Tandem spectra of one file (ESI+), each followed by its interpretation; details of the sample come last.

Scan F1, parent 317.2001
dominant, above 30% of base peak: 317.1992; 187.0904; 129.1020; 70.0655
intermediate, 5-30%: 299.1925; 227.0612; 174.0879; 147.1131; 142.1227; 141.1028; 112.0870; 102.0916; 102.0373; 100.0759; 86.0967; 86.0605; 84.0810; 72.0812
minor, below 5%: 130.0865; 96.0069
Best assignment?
Tentative formulas, best first: C14H29N4O2S+, score 0.60. The first would be C14H28N4O2S as [M+H]+. If C14H29N4O2S+: fragments: 187.0904 C8H15N2OS+, 147.1131 C6H15N2O2+, 142.1227 C8H16NO+, 141.1028 C7H13N2O+, 130.0865 C6H12NO2+, 129.1020 C6H13N2O+, 112.0870 C5H10N3+, 102.0916 C5H12NO+, 102.0373 C4H8NS+, 100.0759 C5H10NO+, 86.0967 C5H12N+, 86.0605 C4H8NO+, 84.0810 C5H10N+, 72.0812 C4H10N+, 70.0655 C4H8N+. tR 0.4 min.

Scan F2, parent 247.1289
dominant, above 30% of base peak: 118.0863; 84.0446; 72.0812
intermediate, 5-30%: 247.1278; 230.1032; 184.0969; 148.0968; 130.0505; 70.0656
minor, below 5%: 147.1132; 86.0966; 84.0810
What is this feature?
[M+H]+ of C10H18N2O5; best candidate, uncertain: gamma-glutamylvaline, CC(C)C(NC(=O)CCC(N)C(=O)O)C(=O)O. tR 0.4 min.
Ranked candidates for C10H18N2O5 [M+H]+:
- 0.69 gamma-glutamylvaline, CC(C)C(NC(=O)CCC(N)C(=O)O)C(=O)O
- 0.04 2-amino-5-[[(1S)-1-carboxybutyl]amino]-5-oxopentanoic acid, CCCC(NC(=O)CCC(N)C(=O)O)C(=O)O
- 0.27 other
Annotated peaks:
- 70.0656 C4H8N+ loss of C6H11NO5
- 72.0812 C4H10N+ loss of C6H9NO5
- 84.0446 C4H6NO+ loss of C6H13NO4
- 84.0810 C5H10N+ loss of C5H9NO5
- 86.0966 C5H12N+ loss of C5H7NO5
- 118.0863 C5H12NO2+ loss of C5H7NO3
- 130.0505 C5H8NO3+ loss of C5H11NO2
- 147.1132 C6H15N2O2+ loss of C4H4O3
- 148.0968 C6H14NO3+ loss of C4H5NO2
- 184.0969 C9H14NO3+ loss of CH5NO2
- 230.1032 C10H16NO5+ loss of NH3
- 247.1278 C10H19N2O5+ precursor

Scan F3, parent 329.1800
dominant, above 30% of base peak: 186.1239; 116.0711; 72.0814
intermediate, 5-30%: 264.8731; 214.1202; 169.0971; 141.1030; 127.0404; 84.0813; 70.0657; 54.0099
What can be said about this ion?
[M+H]+ of C14H24N4O5; a weak lead is Asn-Val-Pro, CC(C)C(NC(=O)C(N)CC(N)=O)C(=O)N1CCCC1C(=O)O or something close to it. Class: Carboxylic acids and derivatives. tR 0.5 min.
Ranked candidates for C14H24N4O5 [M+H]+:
- 0.60 Asn-Val-Pro, CC(C)C(NC(=O)C(N)CC(N)=O)C(=O)N1CCCC1C(=O)O
- 0.40 other
Annotated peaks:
- 70.0657 C4H8N+
- 72.0814 C4H10N+
- 84.0813 C5H10N+
- 116.0711 C5H10NO2+
- 141.1030 C7H13N2O+ loss of C7H12N2O4
- 169.0971 C8H13N2O2+ loss of C6H12N2O3
- 186.1239 C8H16N3O2+ loss of C6H9NO3

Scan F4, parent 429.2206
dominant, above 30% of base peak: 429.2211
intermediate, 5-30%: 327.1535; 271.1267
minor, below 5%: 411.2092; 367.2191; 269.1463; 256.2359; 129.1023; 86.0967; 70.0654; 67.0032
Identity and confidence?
Best ion formula, uncertain: C18H34N2NaO8+. tR 0.5 min.
Annotated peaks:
- 67.0032 H3O4+
- 70.0654 C4H8N+
- 86.0967 C5H12N+
- 129.1023 C6H13N2O+
- 271.1267 C10H20N2NaO5+ loss of C8H14O3
- 327.1535 C13H24N2NaO6+ loss of C5H10O2
- 411.2092 C18H32N2NaO7+ loss of H2O
- 429.2211 C18H34N2NaO8+ precursor

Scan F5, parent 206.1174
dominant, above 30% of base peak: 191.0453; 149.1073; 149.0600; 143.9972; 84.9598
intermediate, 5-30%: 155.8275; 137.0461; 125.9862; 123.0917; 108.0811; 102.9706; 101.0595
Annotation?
Ion formula C12H16NO2+; adduct and structure open. This scan alone may not settle the call. Much of the strong signal is not assigned to this ion. tR 0.6 min.

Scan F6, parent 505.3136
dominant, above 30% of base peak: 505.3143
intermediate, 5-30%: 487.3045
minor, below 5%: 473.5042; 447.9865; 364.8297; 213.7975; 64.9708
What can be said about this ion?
Best ion formula, uncertain: C27H46NaO7+. tR 3.7 min.

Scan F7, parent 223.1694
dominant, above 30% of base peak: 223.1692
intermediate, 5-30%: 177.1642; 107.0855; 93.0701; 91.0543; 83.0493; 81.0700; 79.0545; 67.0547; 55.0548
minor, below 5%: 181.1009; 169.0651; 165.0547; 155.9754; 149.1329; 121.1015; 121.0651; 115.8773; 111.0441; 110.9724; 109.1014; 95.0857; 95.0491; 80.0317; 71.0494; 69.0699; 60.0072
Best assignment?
C14H23O2+; most likely C14H22O2 as [M+H]+. No structure assigned. tR 4.1 min.
Annotated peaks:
- 55.0548 C4H7+ loss of C10H16O2
- 67.0547 C5H7+ loss of C9H16O2
- 69.0699 C5H9+ loss of C9H14O2
- 71.0494 C4H7O+ loss of C10H16O
- 79.0545 C6H7+ loss of C8H16O2
- 81.0700 C6H9+ loss of C8H14O2
- 83.0493 C5H7O+ loss of C9H16O
- 91.0543 C7H7+ loss of C7H16O2
- 93.0701 C7H9+ loss of C7H14O2
- 95.0491 C6H7O+ loss of C8H16O
- 95.0857 C7H11+ loss of C7H12O2
- 107.0855 C8H11+ loss of C6H12O2
- 109.1014 C8H13+ loss of C6H10O2
- 111.0441 C6H7O2+ loss of C8H16
- 121.0651 C8H9O+ loss of C6H14O
- 121.1015 C9H13+ loss of C5H10O2
- 149.1329 C11H17+ loss of C3H6O2
- 177.1642 C13H21+ loss of CH2O2
- 223.1692 C14H23O2+ precursor

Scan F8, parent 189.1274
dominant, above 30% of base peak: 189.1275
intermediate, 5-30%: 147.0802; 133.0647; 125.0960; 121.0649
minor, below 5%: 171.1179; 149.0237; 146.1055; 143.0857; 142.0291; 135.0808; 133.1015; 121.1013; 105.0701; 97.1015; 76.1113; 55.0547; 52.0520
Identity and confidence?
Ion formula C13H17O+; adduct and structure open. This scan alone may not settle the call. tR 4.6 min.
Annotated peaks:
- 55.0547 C4H7+ loss of C9H10O
- 97.1015 C7H13+ loss of C6H4O
- 105.0701 C8H9+ loss of C5H8O
- 121.0649 C8H9O+ loss of C5H8
- 121.1013 C9H13+ loss of C4H4O
- 125.0960 C8H13O+ loss of C5H4
- 133.0647 C9H9O+ loss of C4H8
- 133.1015 C10H13+ loss of C3H4O
- 135.0808 C9H11O+ loss of C4H6
- 143.0857 C11H11+ loss of C2H6O
- 147.0802 C10H11O+ loss of C3H6
- 171.1179 C13H15+ loss of H2O
- 189.1275 C13H17O+ precursor

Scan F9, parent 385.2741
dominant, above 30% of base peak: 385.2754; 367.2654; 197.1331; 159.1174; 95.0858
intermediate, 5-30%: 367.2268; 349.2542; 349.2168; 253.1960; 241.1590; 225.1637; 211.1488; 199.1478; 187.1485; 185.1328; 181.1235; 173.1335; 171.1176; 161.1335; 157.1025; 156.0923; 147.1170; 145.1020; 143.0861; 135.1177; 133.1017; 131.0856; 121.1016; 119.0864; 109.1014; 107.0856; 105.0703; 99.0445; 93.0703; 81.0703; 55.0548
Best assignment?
Ion formula C25H37O3+; adduct and structure open. tR 4.7 min.
Annotated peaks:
- 55.0548 C4H7+
- 81.0703 C6H9+
- 93.0703 C7H9+
- 95.0858 C7H11+
- 99.0445 C5H7O2+
- 105.0703 C8H9+
- 107.0856 C8H11+
- 109.1014 C8H13+
- 119.0864 C9H11+
- 121.1016 C9H13+
- 131.0856 C10H11+
- 133.1017 C10H13+
- 135.1177 C10H15+
- 143.0861 C11H11+
- 145.1020 C11H13+
- 147.1170 C11H15+
- 159.1174 C12H15+
- 161.1335 C12H17+
- 171.1176 C13H15+
- 173.1335 C13H17+
- 181.1235 C11H17O2+
- 185.1328 C14H17+
- 187.1485 C14H19+ loss of C11H18O3
- 197.1331 C15H17+ loss of C10H20O3
- 199.1478 C15H19+ loss of C10H18O3
- 211.1488 C16H19+ loss of C9H18O3
- 225.1637 C17H21+ loss of C8H16O3
- 241.1590 C17H21O+ loss of C8H16O2
- 253.1960 C19H25+ loss of C6H12O3
- 349.2542 C25H33O+ loss of 2 H2O
- 385.2754 C25H37O3+ precursor

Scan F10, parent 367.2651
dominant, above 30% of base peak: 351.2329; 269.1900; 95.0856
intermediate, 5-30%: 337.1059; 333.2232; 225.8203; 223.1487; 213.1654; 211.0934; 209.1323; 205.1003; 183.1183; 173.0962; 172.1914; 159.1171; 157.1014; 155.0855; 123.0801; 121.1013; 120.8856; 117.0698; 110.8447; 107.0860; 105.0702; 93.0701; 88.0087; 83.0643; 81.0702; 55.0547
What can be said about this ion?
Small ions: 159.1171 C12H15+, 157.1014 C12H13+, 155.0855 C12H11+, 121.1013 C9H13+, 117.0698 C9H9+, 107.0860 C8H11+, 105.0702 C8H9+, 95.0856 C7H11+, 93.0701 C7H9+, 81.0702 C6H9+, 55.0547 C4H7+. tR 4.7 min.

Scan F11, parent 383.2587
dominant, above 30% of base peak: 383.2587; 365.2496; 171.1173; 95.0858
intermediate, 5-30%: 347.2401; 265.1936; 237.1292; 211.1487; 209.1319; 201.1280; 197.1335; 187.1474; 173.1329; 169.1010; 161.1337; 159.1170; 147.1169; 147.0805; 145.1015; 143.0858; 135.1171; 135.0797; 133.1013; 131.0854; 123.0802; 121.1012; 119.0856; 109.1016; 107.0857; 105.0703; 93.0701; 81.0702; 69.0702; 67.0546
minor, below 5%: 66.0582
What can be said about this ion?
Best ion formula, uncertain: C25H35O3+. tR 4.8 min.
Annotated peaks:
- 67.0546 C5H7+
- 69.0702 C5H9+
- 81.0702 C6H9+
- 93.0701 C7H9+
- 95.0858 C7H11+
- 105.0703 C8H9+
- 107.0857 C8H11+
- 109.1016 C8H13+
- 119.0856 C9H11+
- 121.1012 C9H13+
- 123.0802 C8H11O+
- 131.0854 C10H11+
- 133.1013 C10H13+
- 135.0797 C9H11O+
- 135.1171 C10H15+
- 143.0858 C11H11+
- 145.1015 C11H13+
- 147.0805 C10H11O+
- 147.1169 C11H15+
- 159.1170 C12H15+
- 161.1337 C12H17+
- 169.1010 C13H13+
- 171.1173 C13H15+
- 173.1329 C13H17+
- 187.1474 C14H19+ loss of C11H16O3
- 197.1335 C15H17+ loss of C10H18O3
- 201.1280 C14H17O+ loss of C11H18O2
- 209.1319 C16H17+ loss of C9H18O3
- 211.1487 C16H19+ loss of C9H16O3
- 383.2587 C25H35O3+ precursor

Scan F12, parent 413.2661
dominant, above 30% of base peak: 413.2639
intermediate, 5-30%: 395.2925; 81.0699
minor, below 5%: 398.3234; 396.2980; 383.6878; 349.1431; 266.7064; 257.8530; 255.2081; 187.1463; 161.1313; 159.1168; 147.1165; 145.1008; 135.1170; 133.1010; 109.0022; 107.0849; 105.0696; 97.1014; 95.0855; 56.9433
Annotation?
Small ions: 159.1168 C12H15+, 147.1165 C11H15+, 145.1008 C11H13+, 135.1170 C10H15+, 133.1010 C10H13+, 105.0696 C8H9+, 97.1014 C7H13+, 95.0855 C7H11+, 81.0699 C6H9+. tR 5.1 min.

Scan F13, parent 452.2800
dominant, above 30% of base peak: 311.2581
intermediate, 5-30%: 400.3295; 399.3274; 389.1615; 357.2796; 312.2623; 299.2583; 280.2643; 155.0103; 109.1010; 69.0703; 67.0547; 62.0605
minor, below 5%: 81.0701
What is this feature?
Tentative formulas, best first: C28H38NO4+, score 0.83. The first would be C28H37NO4 as [M+H]+. If C28H38NO4+: fragment formulas: 109.1010 C8H13+, 81.0701 C6H9+, 69.0703 C5H9+, 67.0547 C5H7+, 62.0605 C2H8NO+. tR 6.1 min.

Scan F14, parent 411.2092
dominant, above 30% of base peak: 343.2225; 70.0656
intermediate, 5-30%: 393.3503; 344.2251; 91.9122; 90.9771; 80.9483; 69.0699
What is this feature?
Small ions: 70.0656 C4H8N+, 69.0699 C5H9+. Often a marker: 70.0656 (proline immonium); isomers are possible. tR 7.2 min.

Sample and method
Species: Rattus norvegicus
Mass spectrometer: Q Exactive
Preparation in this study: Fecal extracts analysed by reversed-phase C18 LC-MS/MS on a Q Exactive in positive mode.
Sample metadata: material: feces; setting: chronic disruption of rhythms; treatment: control diet
Data set: ONR Primary - Rat - fecal
